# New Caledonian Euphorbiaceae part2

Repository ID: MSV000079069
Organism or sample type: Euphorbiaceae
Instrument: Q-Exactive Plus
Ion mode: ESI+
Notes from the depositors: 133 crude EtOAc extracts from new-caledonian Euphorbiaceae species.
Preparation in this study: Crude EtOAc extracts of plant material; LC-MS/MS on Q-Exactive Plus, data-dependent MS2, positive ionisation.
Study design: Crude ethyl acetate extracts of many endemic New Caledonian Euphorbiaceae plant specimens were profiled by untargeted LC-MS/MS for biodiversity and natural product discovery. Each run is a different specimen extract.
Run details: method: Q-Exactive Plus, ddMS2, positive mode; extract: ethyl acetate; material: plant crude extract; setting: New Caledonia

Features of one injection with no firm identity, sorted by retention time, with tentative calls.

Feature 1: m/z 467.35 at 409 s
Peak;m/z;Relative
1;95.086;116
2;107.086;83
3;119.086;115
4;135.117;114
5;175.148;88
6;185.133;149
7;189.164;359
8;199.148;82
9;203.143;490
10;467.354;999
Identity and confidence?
By mass alone: 119.086 C9H11+, 107.086 C8H11+, 95.086 C7H11+.

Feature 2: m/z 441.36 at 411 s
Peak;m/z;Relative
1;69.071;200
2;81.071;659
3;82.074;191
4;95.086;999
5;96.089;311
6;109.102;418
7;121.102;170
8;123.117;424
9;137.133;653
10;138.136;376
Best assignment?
By mass alone: 137.133 C10H17+, 109.102 C8H13+, 95.086 C7H11+, 81.071 C6H9+, 69.071 C5H9+.

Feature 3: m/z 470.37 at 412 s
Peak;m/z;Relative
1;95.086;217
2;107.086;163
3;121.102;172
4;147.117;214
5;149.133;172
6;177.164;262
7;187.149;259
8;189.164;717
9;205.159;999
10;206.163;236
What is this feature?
Ion C31H49O3+, likely [M+H]+ of C31H48O3; structure open. What was isolated is the M+1 isotope of that ion. Confidence 0.89.

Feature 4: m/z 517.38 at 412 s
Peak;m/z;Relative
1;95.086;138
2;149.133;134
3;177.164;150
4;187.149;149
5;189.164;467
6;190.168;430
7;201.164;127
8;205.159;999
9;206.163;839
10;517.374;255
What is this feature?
Ion C32H51O5+, likely [M+H]+ of C32H50O5; structure open. What was isolated is the M+2 isotope of that ion. Confidence 0.77.

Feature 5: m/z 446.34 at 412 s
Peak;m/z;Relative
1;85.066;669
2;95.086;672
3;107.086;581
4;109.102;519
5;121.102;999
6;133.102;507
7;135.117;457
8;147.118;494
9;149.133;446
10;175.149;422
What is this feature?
By mass alone: 109.102 C8H13+, 107.086 C8H11+, 95.086 C7H11+, 85.066 C5H9O+.

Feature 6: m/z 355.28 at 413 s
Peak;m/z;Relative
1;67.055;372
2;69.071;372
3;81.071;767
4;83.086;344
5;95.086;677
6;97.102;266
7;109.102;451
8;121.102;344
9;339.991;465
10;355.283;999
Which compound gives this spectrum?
By mass alone: 109.102 C8H13+, 97.102 C7H13+, 95.086 C7H11+, 83.086 C6H11+, 81.071 C6H9+, 69.071 C5H9+, 67.055 C5H7+.

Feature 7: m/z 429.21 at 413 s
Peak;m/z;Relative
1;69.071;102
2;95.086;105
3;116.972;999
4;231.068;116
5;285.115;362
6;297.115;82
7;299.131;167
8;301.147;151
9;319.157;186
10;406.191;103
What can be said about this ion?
By mass alone: 95.086 C7H11+, 69.071 C5H9+.

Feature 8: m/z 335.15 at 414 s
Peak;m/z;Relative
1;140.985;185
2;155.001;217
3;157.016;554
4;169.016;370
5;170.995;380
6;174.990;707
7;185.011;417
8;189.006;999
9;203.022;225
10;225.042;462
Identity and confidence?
Probably not a sample metabolite as such: nickel adduct ion, NiC16H27N3O+. Confidence 0.84.

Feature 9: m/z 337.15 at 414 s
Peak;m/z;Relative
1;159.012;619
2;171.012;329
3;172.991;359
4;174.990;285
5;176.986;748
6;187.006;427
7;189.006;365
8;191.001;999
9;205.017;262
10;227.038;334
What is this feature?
No annotation.

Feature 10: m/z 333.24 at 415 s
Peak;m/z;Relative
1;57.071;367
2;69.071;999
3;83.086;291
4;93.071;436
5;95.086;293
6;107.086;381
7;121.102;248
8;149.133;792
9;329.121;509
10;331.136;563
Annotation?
By mass alone: 107.086 C8H11+, 95.086 C7H11+, 93.071 C7H9+, 83.086 C6H11+, 69.071 C5H9+, 57.071 C4H9+.

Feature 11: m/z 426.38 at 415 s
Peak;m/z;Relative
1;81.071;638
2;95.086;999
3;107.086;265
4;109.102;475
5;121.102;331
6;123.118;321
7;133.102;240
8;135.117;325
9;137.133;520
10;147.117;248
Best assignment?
By mass alone: 137.133 C10H17+, 109.102 C8H13+, 107.086 C8H11+, 95.086 C7H11+, 81.071 C6H9+.

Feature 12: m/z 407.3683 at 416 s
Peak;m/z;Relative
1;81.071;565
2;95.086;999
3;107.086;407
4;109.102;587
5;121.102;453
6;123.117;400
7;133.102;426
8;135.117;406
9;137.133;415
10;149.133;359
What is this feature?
By mass alone: 137.133 C10H17+, 109.102 C8H13+, 107.086 C8H11+, 95.086 C7H11+, 81.071 C6H9+.

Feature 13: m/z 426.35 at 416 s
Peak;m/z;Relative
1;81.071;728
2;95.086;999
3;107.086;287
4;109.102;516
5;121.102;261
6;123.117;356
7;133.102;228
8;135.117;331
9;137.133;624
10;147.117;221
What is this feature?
By mass alone: 137.133 C10H17+, 109.102 C8H13+, 107.086 C8H11+, 95.086 C7H11+, 81.071 C6H9+.

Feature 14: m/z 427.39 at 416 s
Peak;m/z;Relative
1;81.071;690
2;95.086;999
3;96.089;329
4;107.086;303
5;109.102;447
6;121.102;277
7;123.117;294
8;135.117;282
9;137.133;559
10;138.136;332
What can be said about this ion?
By mass alone: 137.133 C10H17+, 109.102 C8H13+, 107.086 C8H11+, 95.086 C7H11+, 81.071 C6H9+.

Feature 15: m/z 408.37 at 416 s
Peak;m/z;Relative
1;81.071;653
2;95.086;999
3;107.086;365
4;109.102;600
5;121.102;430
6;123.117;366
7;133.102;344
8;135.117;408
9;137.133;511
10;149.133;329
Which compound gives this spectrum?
The ion is C30H47+. What was isolated is the M+1 isotope of that ion. Confidence 0.91.

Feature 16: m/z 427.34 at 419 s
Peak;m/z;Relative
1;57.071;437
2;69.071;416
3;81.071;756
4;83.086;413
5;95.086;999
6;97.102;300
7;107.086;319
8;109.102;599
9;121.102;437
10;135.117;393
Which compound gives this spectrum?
By mass alone: 109.102 C8H13+, 107.086 C8H11+, 97.102 C7H13+, 95.086 C7H11+, 83.086 C6H11+, 81.071 C6H9+, 69.071 C5H9+, 57.071 C4H9+.

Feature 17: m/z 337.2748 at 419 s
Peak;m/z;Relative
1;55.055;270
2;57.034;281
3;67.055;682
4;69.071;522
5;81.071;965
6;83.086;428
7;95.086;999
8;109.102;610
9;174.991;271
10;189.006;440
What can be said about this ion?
By mass alone: 109.102 C8H13+, 95.086 C7H11+, 83.086 C6H11+, 81.071 C6H9+, 69.071 C5H9+, 67.055 C5H7+, 57.034 C3H5O+, 55.055 C4H7+.

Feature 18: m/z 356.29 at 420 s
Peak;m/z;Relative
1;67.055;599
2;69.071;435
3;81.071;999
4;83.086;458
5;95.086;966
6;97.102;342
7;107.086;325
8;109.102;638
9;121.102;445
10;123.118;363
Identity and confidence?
By mass alone: 109.102 C8H13+, 107.086 C8H11+, 97.102 C7H13+, 95.086 C7H11+, 83.086 C6H11+, 81.071 C6H9+, 69.071 C5H9+, 67.055 C5H7+.

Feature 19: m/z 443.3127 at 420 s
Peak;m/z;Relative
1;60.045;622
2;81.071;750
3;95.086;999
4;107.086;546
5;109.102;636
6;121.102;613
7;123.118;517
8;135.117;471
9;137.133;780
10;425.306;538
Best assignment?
By mass alone: 137.133 C10H17+, 109.102 C8H13+, 107.086 C8H11+, 95.086 C7H11+, 81.071 C6H9+, 60.045 C2H6NO+.

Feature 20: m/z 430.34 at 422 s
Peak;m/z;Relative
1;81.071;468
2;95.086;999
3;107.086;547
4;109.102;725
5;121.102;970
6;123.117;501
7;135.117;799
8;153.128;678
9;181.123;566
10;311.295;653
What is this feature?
By mass alone: 109.102 C8H13+, 107.086 C8H11+, 95.086 C7H11+, 81.071 C6H9+.

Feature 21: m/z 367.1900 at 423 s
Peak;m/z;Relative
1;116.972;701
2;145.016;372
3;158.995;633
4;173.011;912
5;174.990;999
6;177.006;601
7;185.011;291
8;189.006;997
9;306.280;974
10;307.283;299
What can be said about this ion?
No confident match or formula.

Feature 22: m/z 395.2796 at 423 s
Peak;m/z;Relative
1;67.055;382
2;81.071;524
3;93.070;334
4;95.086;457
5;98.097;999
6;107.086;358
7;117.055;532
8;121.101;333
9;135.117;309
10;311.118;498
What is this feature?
By mass alone: 117.055 C5H9O3+, 107.086 C8H11+, 98.097 C6H12N+, 95.086 C7H11+, 93.070 C7H9+, 81.071 C6H9+, 67.055 C5H7+.

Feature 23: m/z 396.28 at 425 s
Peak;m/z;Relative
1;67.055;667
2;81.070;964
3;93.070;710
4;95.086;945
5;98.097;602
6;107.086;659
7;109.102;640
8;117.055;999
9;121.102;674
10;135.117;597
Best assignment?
Ion formula probably C23H39O5+. What was isolated is the M+1 isotope of that ion. Confidence 0.54.

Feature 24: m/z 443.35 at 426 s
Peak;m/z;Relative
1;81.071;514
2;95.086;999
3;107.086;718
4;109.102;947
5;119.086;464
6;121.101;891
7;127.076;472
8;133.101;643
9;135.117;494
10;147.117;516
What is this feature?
By mass alone: 119.086 C9H11+, 109.102 C8H13+, 107.086 C8H11+, 95.086 C7H11+, 81.071 C6H9+.

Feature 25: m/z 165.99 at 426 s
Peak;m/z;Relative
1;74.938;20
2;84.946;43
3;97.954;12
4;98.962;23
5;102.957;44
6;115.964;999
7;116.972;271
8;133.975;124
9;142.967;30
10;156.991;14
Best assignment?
Reads as inorganic or metal-containing ion. Confidence 0.80.

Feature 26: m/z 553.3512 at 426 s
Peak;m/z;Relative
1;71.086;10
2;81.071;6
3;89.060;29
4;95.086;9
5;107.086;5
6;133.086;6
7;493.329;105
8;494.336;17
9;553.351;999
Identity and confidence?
By mass alone: 95.086 C7H11+, 89.060 C4H9O2+, 81.071 C6H9+, 71.086 C5H11+. Often a marker: 89.060 (polyethylene glycol unit); isomers are possible.

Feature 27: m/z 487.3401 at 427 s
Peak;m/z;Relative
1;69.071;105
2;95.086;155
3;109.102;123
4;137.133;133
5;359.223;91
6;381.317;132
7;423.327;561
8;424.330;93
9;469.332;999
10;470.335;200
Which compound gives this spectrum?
By mass alone: 137.133 C10H17+, 109.102 C8H13+, 95.086 C7H11+, 69.071 C5H9+.

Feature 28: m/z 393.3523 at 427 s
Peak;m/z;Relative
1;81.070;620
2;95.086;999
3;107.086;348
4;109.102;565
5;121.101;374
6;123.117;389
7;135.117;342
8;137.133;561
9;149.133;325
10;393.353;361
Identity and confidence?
By mass alone: 137.133 C10H17+, 109.102 C8H13+, 107.086 C8H11+, 95.086 C7H11+, 81.070 C6H9+.

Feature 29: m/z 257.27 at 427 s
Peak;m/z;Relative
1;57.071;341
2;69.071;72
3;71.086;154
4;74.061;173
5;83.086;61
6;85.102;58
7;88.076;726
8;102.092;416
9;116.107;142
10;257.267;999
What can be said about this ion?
By mass alone: 57.071 C4H9+.

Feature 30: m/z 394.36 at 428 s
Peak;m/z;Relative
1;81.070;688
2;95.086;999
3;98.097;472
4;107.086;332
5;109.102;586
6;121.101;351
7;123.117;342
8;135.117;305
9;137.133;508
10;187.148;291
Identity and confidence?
By mass alone: 137.133 C10H17+, 109.102 C8H13+, 107.086 C8H11+, 98.097 C6H12N+, 95.086 C7H11+, 81.070 C6H9+.

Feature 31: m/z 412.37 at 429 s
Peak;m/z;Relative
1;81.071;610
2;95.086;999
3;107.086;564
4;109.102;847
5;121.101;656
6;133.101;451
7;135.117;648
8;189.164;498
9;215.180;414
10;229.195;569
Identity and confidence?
By mass alone: 109.102 C8H13+, 107.086 C8H11+, 95.086 C7H11+, 81.071 C6H9+.

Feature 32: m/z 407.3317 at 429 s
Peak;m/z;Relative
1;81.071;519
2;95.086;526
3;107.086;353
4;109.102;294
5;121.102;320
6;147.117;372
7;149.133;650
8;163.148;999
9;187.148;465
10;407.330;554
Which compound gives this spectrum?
By mass alone: 163.148 C12H19+, 109.102 C8H13+, 107.086 C8H11+, 95.086 C7H11+, 81.071 C6H9+.

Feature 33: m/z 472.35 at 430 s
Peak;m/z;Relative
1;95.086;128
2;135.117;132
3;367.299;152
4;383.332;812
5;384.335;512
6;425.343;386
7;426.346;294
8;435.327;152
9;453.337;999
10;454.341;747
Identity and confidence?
By mass alone: 95.086 C7H11+.

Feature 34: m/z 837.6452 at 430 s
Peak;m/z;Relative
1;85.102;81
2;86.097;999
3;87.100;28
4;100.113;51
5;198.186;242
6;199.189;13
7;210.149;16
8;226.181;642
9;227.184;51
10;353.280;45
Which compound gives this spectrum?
By mass alone: 100.113 C6H14N+, 86.097 C5H12N+, 85.102 C6H13+. Often a marker: 86.097 (leucine or isoleucine immonium); isomers are possible.
